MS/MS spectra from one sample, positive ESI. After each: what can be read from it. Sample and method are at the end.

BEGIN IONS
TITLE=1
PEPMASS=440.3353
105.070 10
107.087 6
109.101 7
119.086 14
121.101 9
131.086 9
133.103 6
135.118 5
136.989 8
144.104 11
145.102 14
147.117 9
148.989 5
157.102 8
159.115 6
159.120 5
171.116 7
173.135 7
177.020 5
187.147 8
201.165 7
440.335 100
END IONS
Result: Ion formula probably C25H46NO5+. Eluted at 12.0 min. Collision energy 15.

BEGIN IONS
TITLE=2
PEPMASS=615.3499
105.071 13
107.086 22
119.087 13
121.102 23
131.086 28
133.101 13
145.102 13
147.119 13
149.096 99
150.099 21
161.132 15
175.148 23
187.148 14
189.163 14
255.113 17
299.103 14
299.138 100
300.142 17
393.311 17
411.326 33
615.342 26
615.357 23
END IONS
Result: Small ions: 161.132 C12H17+, 149.096 C10H13O+, 145.102 C11H13+, 133.101 C10H13+, 131.086 C10H11+, 121.102 C9H13+, 107.086 C8H11+. Eluted at 11.9 min. Collision energy 15.

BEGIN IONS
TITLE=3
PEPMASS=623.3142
176.992 6 C3H7NaO5P+
194.999 3
203.053 3 C6H12NaO6+
255.209 3
265.004 8
265.011 9
283.019 46 C6H13NaO9P+
284.022 4
341.304 51 C21H41O3+
342.307 10
381.299 5
443.252 60
444.254 12
445.260 3
461.262 10
462.256 2
605.300 10
605.314 3
623.315 100 C27H53NaO12P+ precursor
END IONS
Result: The ion is C27H53NaO12P+. Class: Glycerophospholipids. Eluted at 12.0 min. Collision energy 15.

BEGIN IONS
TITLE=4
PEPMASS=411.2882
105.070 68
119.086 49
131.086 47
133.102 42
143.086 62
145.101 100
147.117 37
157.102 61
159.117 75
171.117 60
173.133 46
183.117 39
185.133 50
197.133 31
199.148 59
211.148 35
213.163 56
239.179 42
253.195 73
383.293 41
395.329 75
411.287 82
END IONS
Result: Small ions: 173.133 C13H17+, 171.117 C13H15+, 159.117 C12H15+, 157.102 C12H13+, 147.117 C11H15+, 145.101 C11H13+, 143.086 C11H11+, 133.102 C10H13+, 131.086 C10H11+, 119.086 C9H11+, 105.070 C8H9+. Eluted at 11.8 min. Collision energy 15.

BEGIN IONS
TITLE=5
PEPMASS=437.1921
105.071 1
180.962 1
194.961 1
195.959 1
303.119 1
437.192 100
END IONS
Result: Ion formula probably C24H30NaO6+. A better scan would help confirm this. Eluted at 12.0 min. Collision energy 15.

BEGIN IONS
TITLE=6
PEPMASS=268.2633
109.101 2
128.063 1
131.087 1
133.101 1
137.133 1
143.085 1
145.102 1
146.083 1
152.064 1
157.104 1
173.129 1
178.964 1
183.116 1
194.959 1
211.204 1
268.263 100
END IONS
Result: The ion is C17H34NO+. A better scan would help confirm this. Eluted at 12.1 min. Collision energy 15.

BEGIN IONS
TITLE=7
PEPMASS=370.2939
105.071 96 C8H9+
107.087 41 C8H11+
119.086 36 C9H11+
131.086 68 C10H11+
133.102 71 C10H13+
141.070 30 C11H9+
143.086 61 C11H11+
145.102 99 C11H13+
147.118 49 C11H15+
155.087 35 C12H11+
157.101 38 C12H13+
159.117 100 C12H15+
169.101 32 C13H13+
171.117 69 C13H15+
173.135 31
179.035 30
183.118 34 C14H15+
185.132 52 C14H17+
197.132 36 C15H17+
199.148 45 C15H19+
213.164 54
353.245 26
END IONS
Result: Ion formula probably C21H40NO4+. This spectrum alone may not be enough to confirm it. Eluted at 11.9 min. Collision energy 15.

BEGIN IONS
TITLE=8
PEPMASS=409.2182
105.071 47 C8H9+
107.085 42 C8H11+
109.101 31 C8H13+
119.085 85 C9H11+
121.103 31
131.085 48
133.102 41 C10H13+
145.102 100 C11H13+
147.117 52 C11H15+
149.095 28 C8H14NaO+
157.101 51 C12H13+
159.116 61 C12H15+
161.133 25 C12H17+
171.115 31
173.133 50 C13H17+
183.119 27
185.132 46
187.148 29 C14H19+
189.162 30
199.022 92 C6H8NaO6+
233.186 40
409.222 64 C20H34NaO7+ precursor
END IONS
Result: Ion formula probably C20H34NaO7+. Eluted at 12.0 min. Collision energy 15.

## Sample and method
Acquired on: Waters SYNAPT G2-S
